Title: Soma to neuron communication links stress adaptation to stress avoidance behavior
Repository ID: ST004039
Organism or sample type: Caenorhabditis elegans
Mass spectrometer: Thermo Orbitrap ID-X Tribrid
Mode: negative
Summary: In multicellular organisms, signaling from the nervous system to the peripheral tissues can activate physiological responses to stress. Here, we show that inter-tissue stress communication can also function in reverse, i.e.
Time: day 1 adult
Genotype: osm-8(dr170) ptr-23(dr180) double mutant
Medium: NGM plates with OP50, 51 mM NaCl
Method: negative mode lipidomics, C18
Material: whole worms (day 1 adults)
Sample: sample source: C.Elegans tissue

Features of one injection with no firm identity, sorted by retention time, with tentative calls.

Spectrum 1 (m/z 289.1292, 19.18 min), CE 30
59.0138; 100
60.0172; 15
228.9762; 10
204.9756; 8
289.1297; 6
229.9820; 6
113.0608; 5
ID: Best ion formula, uncertain: C13H21O7-. A better scan would help confirm this. The spectrum may be mixed.
Peaks: 59.0138 C2H3O2-; 113.0608 C6H9O2-; 289.1297 precursor

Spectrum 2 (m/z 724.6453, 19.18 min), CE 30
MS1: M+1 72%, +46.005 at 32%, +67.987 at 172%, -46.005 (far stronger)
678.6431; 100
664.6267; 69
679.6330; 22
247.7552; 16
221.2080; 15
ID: Composition C44H86NO6-; not identified further.

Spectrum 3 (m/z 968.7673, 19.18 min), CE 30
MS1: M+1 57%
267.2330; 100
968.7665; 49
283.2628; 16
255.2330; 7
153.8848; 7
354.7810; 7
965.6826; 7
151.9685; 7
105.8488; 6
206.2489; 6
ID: Best ion formula, uncertain: C56H107NO9P-. Class: Glycerophospholipids. A better scan would help confirm this.
Peaks: 255.2330 C16H31O2-; 267.2330 C17H31O2-; 968.7665 precursor
